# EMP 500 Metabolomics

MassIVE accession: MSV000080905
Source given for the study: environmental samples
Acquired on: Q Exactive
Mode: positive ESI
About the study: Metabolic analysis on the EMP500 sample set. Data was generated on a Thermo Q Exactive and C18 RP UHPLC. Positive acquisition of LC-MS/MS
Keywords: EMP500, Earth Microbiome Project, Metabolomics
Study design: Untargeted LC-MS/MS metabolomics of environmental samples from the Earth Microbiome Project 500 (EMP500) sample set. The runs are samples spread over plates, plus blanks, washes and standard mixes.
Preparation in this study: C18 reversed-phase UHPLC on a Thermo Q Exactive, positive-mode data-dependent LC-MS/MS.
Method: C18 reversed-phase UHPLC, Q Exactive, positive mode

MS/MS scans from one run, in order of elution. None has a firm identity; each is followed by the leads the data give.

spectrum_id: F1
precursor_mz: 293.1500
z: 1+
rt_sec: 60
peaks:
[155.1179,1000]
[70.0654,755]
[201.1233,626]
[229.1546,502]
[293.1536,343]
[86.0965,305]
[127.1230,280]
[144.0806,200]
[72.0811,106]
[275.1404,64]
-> Best ion formula, uncertain: C15H21N2O4+. This scan alone may not settle the call.
Peaks: 70.0654 C4H8N+; 72.0811 C4H10N+; 86.0965 C5H12N+; 127.1230 C7H15N2+; 144.0806 C10H10N+; 155.1179 C8H15N2O+; 201.1233 C9H17N2O3+ (C6H4O lost); 275.1404 C15H19N2O3+ (H2O lost)

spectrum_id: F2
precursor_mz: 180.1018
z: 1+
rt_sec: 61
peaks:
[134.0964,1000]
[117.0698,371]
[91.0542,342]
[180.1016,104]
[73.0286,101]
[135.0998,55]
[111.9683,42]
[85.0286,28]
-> [M+H]+ of C10H13NO2, probably Homophenylalanine, NC(CCc1ccccc1)C(=O)O.
Structure candidates for C10H13NO2 [M+H]+, most likely first: Homophenylalanine, NC(CCc1ccccc1)C(=O)O: 80%; none of these: 20%
Peaks: 73.0286 C3H5O2+; 91.0542 C7H7+ benzyl/tropylium; 117.0698 C9H9+ (CH5NO2 lost); 134.0964 C9H12N+ (CH2O2 lost); 180.1016 C10H14NO2+ precursor

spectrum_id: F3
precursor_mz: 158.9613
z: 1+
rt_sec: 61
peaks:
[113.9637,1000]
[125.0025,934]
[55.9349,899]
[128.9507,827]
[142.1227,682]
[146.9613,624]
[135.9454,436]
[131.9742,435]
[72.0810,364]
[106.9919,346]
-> Reads as inorganic or metal-containing ion.

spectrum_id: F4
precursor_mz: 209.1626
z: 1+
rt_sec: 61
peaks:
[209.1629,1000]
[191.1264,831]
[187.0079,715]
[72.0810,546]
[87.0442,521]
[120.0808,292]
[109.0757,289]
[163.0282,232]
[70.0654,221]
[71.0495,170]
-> Ion formula C10H22N2NaO+; adduct and structure open. Another ion of the same compound would help confirm this.

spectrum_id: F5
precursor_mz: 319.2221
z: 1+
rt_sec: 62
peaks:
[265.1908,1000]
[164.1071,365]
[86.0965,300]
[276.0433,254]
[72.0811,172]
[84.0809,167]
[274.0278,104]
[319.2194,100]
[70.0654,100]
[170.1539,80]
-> Neutral losses: 3 H2O to 265.1908. By mass alone: 86.0965 C5H12N+, 84.0809 C5H10N+, 72.0811 C4H10N+, 70.0654 C4H8N+. Often a marker: 86.0965 (leucine or isoleucine immonium), 84.0809 (lysine or pipecolate immonium); isomers are possible. Candidate ion formulas, none certain: C15H31N2O5+ 0.33.

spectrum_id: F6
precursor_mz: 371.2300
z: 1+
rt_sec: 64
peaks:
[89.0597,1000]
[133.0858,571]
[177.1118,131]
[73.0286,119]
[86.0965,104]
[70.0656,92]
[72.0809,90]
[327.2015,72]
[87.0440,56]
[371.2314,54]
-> By mass alone: 133.0858 C6H13O3+, 89.0597 C4H9O2+, 87.0440 C4H7O2+, 86.0965 C5H12N+, 73.0286 C3H5O2+, 72.0809 C4H10N+, 70.0656 C4H8N+. Often a marker: 133.0858 (polyethylene glycol unit), 89.0597 (polyethylene glycol unit); isomers are possible.

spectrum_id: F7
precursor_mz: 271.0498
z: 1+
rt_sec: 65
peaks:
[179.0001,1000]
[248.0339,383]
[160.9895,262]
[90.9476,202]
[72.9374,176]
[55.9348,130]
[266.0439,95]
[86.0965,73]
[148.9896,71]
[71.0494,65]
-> Reads as iron adduct ion (FeC10H17NO4+).

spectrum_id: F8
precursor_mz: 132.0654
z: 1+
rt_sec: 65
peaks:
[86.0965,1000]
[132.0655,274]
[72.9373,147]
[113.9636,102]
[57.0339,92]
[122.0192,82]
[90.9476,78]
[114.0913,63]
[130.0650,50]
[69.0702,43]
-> Best ion formula, uncertain: C5H10NO3+. Some main peaks are unassigned, so the spectrum may be mixed.

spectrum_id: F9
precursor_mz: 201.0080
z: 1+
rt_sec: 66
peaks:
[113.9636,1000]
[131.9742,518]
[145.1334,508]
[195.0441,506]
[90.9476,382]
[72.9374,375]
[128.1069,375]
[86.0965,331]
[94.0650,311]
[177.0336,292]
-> Reads as inorganic or metal-containing ion.

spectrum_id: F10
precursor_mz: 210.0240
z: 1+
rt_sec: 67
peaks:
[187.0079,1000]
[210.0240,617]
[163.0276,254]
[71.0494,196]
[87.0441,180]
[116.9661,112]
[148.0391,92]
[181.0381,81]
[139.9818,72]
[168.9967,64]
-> No confident match or formula.

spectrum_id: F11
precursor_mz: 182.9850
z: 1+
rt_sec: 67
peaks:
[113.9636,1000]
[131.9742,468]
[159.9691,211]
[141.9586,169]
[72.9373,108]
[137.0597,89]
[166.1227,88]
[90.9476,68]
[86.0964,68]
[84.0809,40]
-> Reads as inorganic or metal-containing ion.

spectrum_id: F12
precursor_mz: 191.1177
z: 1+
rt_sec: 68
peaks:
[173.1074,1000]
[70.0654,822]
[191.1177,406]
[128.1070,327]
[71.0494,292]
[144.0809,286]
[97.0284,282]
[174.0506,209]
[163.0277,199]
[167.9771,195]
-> Ion C11H15N2O+, likely [M+H]+ of C11H14N2O; structure open.
Peaks: 70.0654 C4H8N+; 71.0494 C4H7O+; 144.0809 C10H10N+ (CH5NO lost); 173.1074 C11H13N2+ (H2O lost); 191.1177 C11H15N2O+ precursor

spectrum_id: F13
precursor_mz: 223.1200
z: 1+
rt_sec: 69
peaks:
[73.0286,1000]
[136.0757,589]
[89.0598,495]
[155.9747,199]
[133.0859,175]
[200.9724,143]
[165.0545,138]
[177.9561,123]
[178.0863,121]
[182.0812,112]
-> By mass alone: 136.0757 C8H10NO+, 89.0598 C4H9O2+, 73.0286 C3H5O2+. Often a marker: 136.0757 (tyrosine immonium), 89.0598 (polyethylene glycol unit); isomers are possible.

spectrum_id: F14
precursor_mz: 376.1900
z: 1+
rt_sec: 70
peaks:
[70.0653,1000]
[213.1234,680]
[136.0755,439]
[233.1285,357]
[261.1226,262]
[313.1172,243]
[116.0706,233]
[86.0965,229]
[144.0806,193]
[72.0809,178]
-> By mass alone: 144.0806 C10H10N+, 116.0706 C5H10NO2+, 86.0965 C5H12N+, 72.0809 C4H10N+, 70.0653 C4H8N+. Often a marker: 86.0965 (leucine or isoleucine immonium), 70.0653 (proline immonium); isomers are possible. Candidate ion formulas, none certain: C16H30N3O5S+ 0.14.

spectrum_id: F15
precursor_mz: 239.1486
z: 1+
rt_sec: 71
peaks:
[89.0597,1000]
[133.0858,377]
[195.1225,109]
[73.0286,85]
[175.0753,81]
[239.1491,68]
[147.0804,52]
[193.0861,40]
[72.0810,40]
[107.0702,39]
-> [M+H]+ of C10H22O6, probably pentaethylene glycol, OCCOCCOCCOCCOCCO. Likely class: Organooxygen compounds.
Structure candidates for C10H22O6 [M+H]+, most likely first: pentaethylene glycol, OCCOCCOCCOCCOCCO: 86%; none of these: 14%
Peaks: 73.0286 C3H5O2+; 89.0597 C4H9O2+; 133.0858 C6H13O3+; 195.1225 C8H19O5+ (C2H4O lost); 239.1491 C10H23O6+ precursor

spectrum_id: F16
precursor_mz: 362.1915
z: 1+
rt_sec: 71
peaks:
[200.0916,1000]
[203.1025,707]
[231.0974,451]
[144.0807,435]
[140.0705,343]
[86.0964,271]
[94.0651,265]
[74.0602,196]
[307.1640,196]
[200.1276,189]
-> Ion C15H28N3O7+, likely [M+H]+ of C15H27N3O7; structure open. This scan alone may not settle the call.
Peaks: 74.0602 C3H8NO+; 86.0964 C5H12N+; 94.0651 C6H8N+; 140.0705 C7H10NO2+; 144.0807 C10H10N+; 200.0916 C9H14NO4+; 200.1276 C10H18NO3+; 203.1025 C8H15N2O4+; 231.0974 C9H15N2O5+

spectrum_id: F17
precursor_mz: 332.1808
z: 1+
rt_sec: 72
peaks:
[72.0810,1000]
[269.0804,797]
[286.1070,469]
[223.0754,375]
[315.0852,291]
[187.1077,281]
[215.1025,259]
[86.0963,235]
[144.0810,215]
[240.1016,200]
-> Best ion formula, uncertain: C14H26N3O6+.
Structure candidates for C14H25N3O6 [M+H]+, most likely first: Val-Asp-Val, CC(C)C(N)C(=O)NC(CC(=O)O)C(=O)NC(C(=O)O)C(C)C: 15%; Val-Val-Asp, CC(C)C(N)C(=O)NC(C(=O)NC(CC(=O)O)C(=O)O)C(C)C: 9%; Asp-Val-Val, CC(C)C(NC(=O)C(NC(=O)C(N)CC(=O)O)C(C)C)C(=O)O: 5%; CCCC(NC(=O)C(CC(=O)O)NC(=O)C(N)C(C)C)C(=O)O (in silico): 3%; none of these: 68%
Peaks: 72.0810 C4H10N+; 86.0963 C5H12N+; 144.0810 C10H10N+; 187.1077 C8H15N2O3+; 215.1025 C9H15N2O4+

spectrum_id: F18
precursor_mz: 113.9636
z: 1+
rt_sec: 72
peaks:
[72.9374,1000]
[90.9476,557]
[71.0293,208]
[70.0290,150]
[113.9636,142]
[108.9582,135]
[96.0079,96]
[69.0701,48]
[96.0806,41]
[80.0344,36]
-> Reads as iron adduct ion (FeC2H4NO+).

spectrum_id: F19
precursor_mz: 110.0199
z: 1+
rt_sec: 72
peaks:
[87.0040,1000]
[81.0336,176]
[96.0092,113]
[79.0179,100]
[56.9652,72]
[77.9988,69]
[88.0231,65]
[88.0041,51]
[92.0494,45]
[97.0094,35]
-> Reads as magnesium adduct ion (MgC2H4N3O+). This scan alone may not settle the call.

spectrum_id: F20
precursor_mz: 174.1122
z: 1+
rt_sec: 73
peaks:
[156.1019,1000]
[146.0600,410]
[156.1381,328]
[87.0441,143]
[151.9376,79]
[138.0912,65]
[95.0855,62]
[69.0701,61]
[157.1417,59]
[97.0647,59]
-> Ion C8H16NO3+, likely [M+H]+ of C8H15NO3; structure open. This scan alone may not settle the call.
Peaks: 69.0701 C5H9+; 87.0441 C4H7O2+ (C4H9NO lost); 95.0855 C7H11+ (CH5NO3 lost); 97.0647 C6H9O+ (C2H7NO2 lost); 138.0912 C8H12NO+ (2 H2O lost); 156.1019 C8H14NO2+ (H2O lost)

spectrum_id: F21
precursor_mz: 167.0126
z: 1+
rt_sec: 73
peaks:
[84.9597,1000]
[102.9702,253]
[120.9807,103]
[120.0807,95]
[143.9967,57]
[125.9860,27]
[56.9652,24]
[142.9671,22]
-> Reads as calcium adduct ion (CaC5H7N2O2+).

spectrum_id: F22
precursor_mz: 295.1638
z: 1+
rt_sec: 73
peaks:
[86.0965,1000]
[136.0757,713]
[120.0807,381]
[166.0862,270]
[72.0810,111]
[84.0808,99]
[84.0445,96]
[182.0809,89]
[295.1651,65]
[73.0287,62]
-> Likely H-Tyr-Leu-OH, CC(C)CC(NC(=O)C(N)Cc1ccc(O)cc1)C(=O)O or a close isomer (C15H22N2O4, [M+H]+).
Peaks: 72.0810 C4H10N+; 73.0287 C3H5O2+; 84.0445 C4H6NO+; 84.0808 C5H10N+; 86.0965 C5H12N+; 120.0807 C8H10N+; 136.0757 C8H10NO+; 166.0862 C9H12NO2+; 182.0809 C9H12NO3+; 295.1651 C15H23N2O4+ precursor

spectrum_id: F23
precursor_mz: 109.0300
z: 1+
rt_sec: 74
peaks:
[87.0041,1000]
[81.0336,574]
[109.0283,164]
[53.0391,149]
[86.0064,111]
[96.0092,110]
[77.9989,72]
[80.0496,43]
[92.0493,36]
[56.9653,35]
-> Ion C6H5O2+, likely [M+H]+ of C6H4O2; structure open. Some main peaks are unassigned, so the spectrum may be mixed.

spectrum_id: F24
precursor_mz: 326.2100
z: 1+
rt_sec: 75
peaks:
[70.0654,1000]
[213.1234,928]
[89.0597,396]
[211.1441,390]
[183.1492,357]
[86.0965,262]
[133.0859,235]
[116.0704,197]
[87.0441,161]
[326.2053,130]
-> Ion C16H28N3O4+, likely [M+H]+ of C16H27N3O4; structure open.
Structure candidates for C16H27N3O4 [M+H]+, most likely first: Ile-Pro-Pro, CCC(C)C(N)C(=O)N1CCCC1C(=O)N1CCCC1C(=O)O: 18%; Leu-Pro-Pro, CC(C)CC(N)C(=O)N1CCCC1C(=O)N1CCCC1C(=O)O: 11%; none of these: 71%
Peaks: 70.0654 C4H8N+; 86.0965 C5H12N+; 87.0441 C4H7O2+; 116.0704 C5H10NO2+; 183.1492 C10H19N2O+; 211.1441 C11H19N2O2+; 213.1234 C10H17N2O3+; 326.2053 C16H28N3O4+ precursor

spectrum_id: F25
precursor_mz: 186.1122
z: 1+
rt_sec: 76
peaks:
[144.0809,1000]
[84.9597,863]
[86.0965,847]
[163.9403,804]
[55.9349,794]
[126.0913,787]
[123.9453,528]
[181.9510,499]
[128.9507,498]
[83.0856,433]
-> Ion C9H16NO3+, likely [M+H]+ of C9H15NO3; structure open. Some main peaks are unassigned, so the spectrum may be mixed.

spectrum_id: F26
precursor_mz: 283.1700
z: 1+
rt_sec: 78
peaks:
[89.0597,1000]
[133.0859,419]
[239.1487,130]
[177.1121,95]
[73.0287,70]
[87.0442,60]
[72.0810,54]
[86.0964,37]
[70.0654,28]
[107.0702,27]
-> By mass alone: 133.0859 C6H13O3+, 89.0597 C4H9O2+, 87.0442 C4H7O2+, 73.0287 C3H5O2+, 72.0810 C4H10N+. Often a marker: 133.0859 (polyethylene glycol unit), 89.0597 (polyethylene glycol unit); isomers are possible.

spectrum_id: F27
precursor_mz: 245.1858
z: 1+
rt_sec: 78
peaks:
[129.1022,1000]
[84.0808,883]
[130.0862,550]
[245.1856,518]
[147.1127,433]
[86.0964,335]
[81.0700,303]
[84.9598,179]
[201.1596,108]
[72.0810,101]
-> Tentatively 6-amino-2-(hexanoylamino)hexanoic acid, CCCCCC(=O)NC(CCCCN)C(=O)O (C12H24N2O3, [M+H]+).
Structure candidates for C12H24N2O3 [M+H]+, most likely first: 6-amino-2-(hexanoylamino)hexanoic acid, CCCCCC(=O)NC(CCCCN)C(=O)O: 61%; 2-amino-6-(hexanoylamino)hexanoic acid, CCCCCC(=O)NCCCCC(N)C(=O)O: 5%; none of these: 34%
Peaks: 72.0810 C4H10N+; 81.0700 C6H9+; 84.0808 C5H10N+; 86.0964 C5H12N+; 129.1022 C6H13N2O+; 130.0862 C6H12NO2+; 147.1127 C6H15N2O2+ (C6H10O lost); 201.1596 C10H21N2O2+ (C2H4O lost); 245.1856 C12H25N2O3+ precursor

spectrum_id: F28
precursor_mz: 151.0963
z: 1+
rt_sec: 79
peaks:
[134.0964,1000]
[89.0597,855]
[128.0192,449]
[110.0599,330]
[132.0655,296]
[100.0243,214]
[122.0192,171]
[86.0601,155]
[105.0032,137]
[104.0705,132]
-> Ion C6H15O4+, likely [M+H]+ of C6H14O4; structure open. Some main peaks are unassigned, so the spectrum may be mixed.

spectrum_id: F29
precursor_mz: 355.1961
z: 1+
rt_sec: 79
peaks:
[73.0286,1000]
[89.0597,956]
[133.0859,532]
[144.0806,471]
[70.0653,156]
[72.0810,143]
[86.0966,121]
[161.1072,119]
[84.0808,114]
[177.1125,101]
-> By mass alone: 161.1072 C10H13N2+, 144.0806 C10H10N+, 133.0859 C6H13O3+, 89.0597 C4H9O2+, 86.0966 C5H12N+, 84.0808 C5H10N+, 73.0286 C3H5O2+, 72.0810 C4H10N+, 70.0653 C4H8N+. Often a marker: 133.0859 (polyethylene glycol unit), 89.0597 (polyethylene glycol unit), 70.0653 (proline immonium); isomers are possible.

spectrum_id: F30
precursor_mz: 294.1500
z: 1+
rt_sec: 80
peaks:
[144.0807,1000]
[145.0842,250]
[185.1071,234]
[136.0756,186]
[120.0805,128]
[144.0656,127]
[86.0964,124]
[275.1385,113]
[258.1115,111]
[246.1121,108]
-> By mass alone: 144.0807 C10H10N+, 144.0656 C6H10NO3+, 136.0756 C8H10NO+, 120.0805 C8H10N+, 86.0964 C5H12N+. Often a marker: 136.0756 (tyrosine immonium); isomers are possible. Candidate ion formulas, none certain: C19H20NO2+ 0.43.

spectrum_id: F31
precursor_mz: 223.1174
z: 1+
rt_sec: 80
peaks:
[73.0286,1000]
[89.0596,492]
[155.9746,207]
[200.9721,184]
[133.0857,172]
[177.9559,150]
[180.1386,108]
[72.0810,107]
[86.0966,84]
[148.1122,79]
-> Ion C9H19O6+, likely [M+H]+ of C9H18O6; structure open. Likely class: Carboxylic acids and derivatives.
Structure candidates for C9H18O6 [M+H]+, most likely first: 2-[2-[2-(2-hydroxyethoxy)ethoxy]ethoxy]ethyl formate, O=COCCOCCOCCOCCO: 60%; none of these: 40%
Peaks: 73.0286 C3H5O2+; 89.0596 C4H9O2+; 133.0857 C6H13O3+ (C3H6O3 lost)

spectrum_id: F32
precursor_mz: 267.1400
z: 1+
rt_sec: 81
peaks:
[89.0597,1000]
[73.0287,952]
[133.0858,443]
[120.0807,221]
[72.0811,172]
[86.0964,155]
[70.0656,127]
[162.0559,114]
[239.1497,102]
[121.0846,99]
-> By mass alone: 89.0597 C4H9O2+, 73.0287 C3H5O2+. Often a marker: 89.0597 (polyethylene glycol unit); isomers are possible.

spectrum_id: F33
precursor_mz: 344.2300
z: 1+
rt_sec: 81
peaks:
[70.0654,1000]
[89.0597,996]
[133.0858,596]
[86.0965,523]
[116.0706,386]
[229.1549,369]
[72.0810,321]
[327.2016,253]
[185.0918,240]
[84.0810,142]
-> Best ion formula, uncertain: C14H34NO8+.
Peaks: 89.0597 C4H9O2+; 133.0858 C6H13O3+; 327.2016 C14H31O8+ (NH3 lost)

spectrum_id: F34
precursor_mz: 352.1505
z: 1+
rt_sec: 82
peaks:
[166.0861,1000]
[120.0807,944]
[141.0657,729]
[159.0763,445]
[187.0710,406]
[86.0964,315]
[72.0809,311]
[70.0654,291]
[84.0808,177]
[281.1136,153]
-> [M+H]+ of C16H21N3O6; a weak lead is Ala-Asp-Phe, CC(N)C(=O)NC(CC(=O)O)C(=O)NC(Cc1ccccc1)C(=O)O or something close to it.
Structure candidates for C16H21N3O6 [M+H]+, most likely first: Ala-Asp-Phe, CC(N)C(=O)NC(CC(=O)O)C(=O)NC(Cc1ccccc1)C(=O)O: 66%; none of these: 34%
Peaks: 70.0654 C4H8N+; 72.0809 C4H10N+; 84.0808 C5H10N+; 86.0964 C5H12N+; 120.0807 C8H10N+; 141.0657 C6H9N2O2+; 159.0763 C6H11N2O3+; 166.0861 C9H12NO2+; 187.0710 C7H11N2O4+; 281.1136 C13H17N2O5+ (C3H5NO lost)
